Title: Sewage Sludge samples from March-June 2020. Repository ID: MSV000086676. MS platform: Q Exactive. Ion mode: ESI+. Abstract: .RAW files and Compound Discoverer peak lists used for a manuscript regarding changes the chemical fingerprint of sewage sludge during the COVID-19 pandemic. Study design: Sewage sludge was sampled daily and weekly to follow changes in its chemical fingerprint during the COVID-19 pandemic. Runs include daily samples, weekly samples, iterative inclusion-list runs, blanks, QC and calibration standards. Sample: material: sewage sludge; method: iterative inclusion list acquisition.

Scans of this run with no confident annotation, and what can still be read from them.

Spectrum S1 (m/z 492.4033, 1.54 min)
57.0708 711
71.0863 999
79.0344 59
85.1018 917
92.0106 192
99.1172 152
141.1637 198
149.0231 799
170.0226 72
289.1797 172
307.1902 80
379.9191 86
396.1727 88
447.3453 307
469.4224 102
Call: Tentatively Diundecyl phthalate, CCCCCCCCCCCOC(=O)c1ccccc1C(=O)OCCCCCCCCCCC or a related isomer (C30H50O4, [M+NH4]+). Likely class: Benzene and substituted derivatives. Estimated probability 0.57.
Structure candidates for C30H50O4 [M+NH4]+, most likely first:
  Diundecyl phthalate, CCCCCCCCCCCOC(=O)c1ccccc1C(=O)OCCCCCCCCCCC (0.09)
  1-O-decyl 2-O-dodecyl benzene-1,2-dicarboxylate, CCCCCCCCCCCCOC(=O)c1ccccc1C(=O)OCCCCCCCCCC (0.04)
  bis(9-methyldecyl) benzene-1,2-dicarboxylate, CC(C)CCCCCCCCOC(=O)c1ccccc1C(=O)OCCCCCCCCC(C)C (0.03)
  something else (0.84)
Peak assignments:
  57.0708 C4H9+
  71.0863 C5H11+
  85.1018 C6H13+
  99.1172 C7H15+
  141.1637 C10H21+
  149.0231 C8H5O3+

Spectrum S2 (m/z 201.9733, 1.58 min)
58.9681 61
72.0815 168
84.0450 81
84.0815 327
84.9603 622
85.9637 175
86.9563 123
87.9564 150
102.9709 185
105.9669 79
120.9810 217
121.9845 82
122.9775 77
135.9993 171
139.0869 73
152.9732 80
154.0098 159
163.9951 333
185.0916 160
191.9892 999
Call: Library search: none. No formula scored well.

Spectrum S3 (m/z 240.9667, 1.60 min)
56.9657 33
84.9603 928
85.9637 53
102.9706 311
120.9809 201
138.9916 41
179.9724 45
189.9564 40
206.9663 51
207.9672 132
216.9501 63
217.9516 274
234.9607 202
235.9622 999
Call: Likely inorganic or metal-containing ion. Estimated probability 0.80.

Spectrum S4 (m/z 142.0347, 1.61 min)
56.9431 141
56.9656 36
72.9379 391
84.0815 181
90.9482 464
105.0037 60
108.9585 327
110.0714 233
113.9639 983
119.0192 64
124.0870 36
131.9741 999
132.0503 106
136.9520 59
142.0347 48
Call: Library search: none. No formula scored well.

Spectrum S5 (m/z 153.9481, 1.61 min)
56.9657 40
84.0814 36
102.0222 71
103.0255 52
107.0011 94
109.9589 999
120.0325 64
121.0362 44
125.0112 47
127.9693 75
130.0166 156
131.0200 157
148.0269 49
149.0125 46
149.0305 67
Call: Likely inorganic or metal-containing ion. Estimated probability 0.80.

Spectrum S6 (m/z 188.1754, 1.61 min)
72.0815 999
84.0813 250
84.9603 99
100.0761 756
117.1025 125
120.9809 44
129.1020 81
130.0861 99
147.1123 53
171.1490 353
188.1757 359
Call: [M+H]+ of C9H21N3O, probably N1-Acetylspermidine, CC(=O)NCCCNCCCCN. Estimated probability 0.87.
Structure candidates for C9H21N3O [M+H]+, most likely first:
  N1-Acetylspermidine, CC(=O)NCCCNCCCCN (0.87)
  something else (0.13)
Peak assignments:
  72.0815 C4H10N+ (piece *CCCCN)
  84.0813 C5H10N+
  100.0761 C5H10NO+ (piece *CCCNC(C)=O)
  117.1025 C5H13N2O+ (piece *NCCCNC(C)=O)
  129.1020 C6H13N2O+ (piece *CNCCCNC(C)=O)
  171.1490 C9H19N2O+ loss of NH3
  188.1757 precursor

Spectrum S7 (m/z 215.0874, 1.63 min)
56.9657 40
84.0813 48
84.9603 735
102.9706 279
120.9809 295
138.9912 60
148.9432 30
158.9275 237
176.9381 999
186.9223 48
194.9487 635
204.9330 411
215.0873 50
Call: Likely inorganic or metal-containing ion. Estimated probability 0.80.

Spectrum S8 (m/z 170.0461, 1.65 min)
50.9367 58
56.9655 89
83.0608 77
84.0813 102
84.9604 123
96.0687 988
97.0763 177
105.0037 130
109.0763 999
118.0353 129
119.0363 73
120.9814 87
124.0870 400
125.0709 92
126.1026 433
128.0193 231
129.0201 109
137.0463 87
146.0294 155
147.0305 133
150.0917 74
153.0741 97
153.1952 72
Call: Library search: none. No formula scored well.

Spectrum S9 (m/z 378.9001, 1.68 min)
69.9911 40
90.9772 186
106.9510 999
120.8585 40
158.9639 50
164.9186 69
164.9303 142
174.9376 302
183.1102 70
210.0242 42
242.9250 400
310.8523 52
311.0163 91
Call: Likely inorganic or metal-containing ion. Estimated probability 0.80.

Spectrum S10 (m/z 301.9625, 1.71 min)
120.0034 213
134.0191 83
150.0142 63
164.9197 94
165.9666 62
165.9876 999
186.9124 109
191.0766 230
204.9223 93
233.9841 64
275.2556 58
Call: Likely inorganic or metal-containing ion. Estimated probability 0.80.

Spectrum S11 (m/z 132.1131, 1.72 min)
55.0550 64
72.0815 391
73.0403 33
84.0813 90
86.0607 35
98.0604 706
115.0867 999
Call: [M+H]+ of C5H13N3O; best candidate, uncertain: N-carbamoylputrescine, NCCCCNC(N)=O. Likely class: Carboximidic acids and derivatives. Estimated probability 0.69.
Structure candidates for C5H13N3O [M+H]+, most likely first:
  N-carbamoylputrescine, NCCCCNC(N)=O (0.69)
  something else (0.31)
Peak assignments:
  55.0550 C4H7+ loss of CH7N3O
  72.0815 C4H10N+ loss of CH4N2O
  115.0867 C5H11N2O+ loss of NH3

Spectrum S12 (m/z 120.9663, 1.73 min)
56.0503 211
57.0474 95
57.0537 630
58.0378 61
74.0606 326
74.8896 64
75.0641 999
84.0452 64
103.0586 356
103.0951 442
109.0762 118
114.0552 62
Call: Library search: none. No formula scored well.

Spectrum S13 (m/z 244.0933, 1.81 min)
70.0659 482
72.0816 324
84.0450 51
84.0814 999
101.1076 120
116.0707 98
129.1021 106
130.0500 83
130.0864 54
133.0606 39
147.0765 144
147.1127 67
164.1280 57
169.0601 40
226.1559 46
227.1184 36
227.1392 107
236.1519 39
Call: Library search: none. No formula scored well. Fragments with one fitting formula: 147.0765 C5H11N2O3+, 130.0864 C6H12NO2+, 130.0500 C5H8NO3+, 129.1021 C6H13N2O+, 116.0707 C5H10NO2+, 101.1076 C5H13N2+, 84.0814 C5H10N+, 84.0450 C4H6NO+.

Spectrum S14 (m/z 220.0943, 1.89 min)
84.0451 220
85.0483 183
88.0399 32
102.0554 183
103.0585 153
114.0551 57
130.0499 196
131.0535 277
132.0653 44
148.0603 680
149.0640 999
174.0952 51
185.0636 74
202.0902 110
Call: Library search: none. No formula scored well. Fragments with one fitting formula: 130.0499 C5H8NO3+, 114.0551 C5H8NO2+, 102.0554 C4H8NO2+, 84.0451 C4H6NO+.

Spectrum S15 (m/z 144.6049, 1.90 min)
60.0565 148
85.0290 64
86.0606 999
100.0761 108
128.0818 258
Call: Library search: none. No formula scored well.

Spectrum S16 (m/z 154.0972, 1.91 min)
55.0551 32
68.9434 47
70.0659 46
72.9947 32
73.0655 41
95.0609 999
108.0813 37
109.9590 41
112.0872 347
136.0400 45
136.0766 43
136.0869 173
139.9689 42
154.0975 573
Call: [M+H]+ of C7H11N3O, probably N-Acetylhistamine, CC(=O)NCCc1c[nH]cn1. Estimated probability 0.86.
Structure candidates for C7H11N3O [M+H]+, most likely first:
  N-Acetylhistamine, CC(=O)NCCc1c[nH]cn1 (0.86)
  something else (0.14)
Peak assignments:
  70.0659 C4H8N+ loss of C3H4N2O
  73.0655 C4H9O+ loss of C3H3N3
  95.0609 C5H7N2+ (piece *CCc1c[nH]cn1)
  112.0872 C5H10N3+ loss of C2H2O
  136.0869 C7H10N3+ loss of H2O
  154.0975 precursor

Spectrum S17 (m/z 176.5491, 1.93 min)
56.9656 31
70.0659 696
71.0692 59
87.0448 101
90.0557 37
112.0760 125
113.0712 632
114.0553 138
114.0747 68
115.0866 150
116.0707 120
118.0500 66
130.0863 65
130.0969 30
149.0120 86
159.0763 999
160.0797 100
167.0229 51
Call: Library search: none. No formula scored well.

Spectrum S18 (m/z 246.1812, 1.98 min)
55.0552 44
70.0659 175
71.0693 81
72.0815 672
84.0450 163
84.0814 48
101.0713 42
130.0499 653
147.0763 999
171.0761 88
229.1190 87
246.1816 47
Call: Ion C11H24N3O3+, likely [M+H]+ of C11H23N3O3; structure open. Estimated probability 0.78.
Peak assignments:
  55.0552 C4H7+
  70.0659 C4H8N+
  72.0815 C4H10N+
  84.0450 C4H6NO+
  84.0814 C5H10N+
  101.0713 C4H9N2O+
  130.0499 C5H8NO3+
  147.0763 C5H11N2O3+ loss of C6H13N
  246.1816 precursor

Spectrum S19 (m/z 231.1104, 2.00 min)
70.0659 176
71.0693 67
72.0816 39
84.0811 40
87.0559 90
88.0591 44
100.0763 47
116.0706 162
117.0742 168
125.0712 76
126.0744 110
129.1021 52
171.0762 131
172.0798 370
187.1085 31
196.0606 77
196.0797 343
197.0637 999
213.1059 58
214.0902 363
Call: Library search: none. No formula scored well. Fragments with one fitting formula: 129.1021 C6H13N2O+, 125.0712 C6H9N2O+, 116.0706 C5H10NO2+, 87.0559 C3H7N2O+.
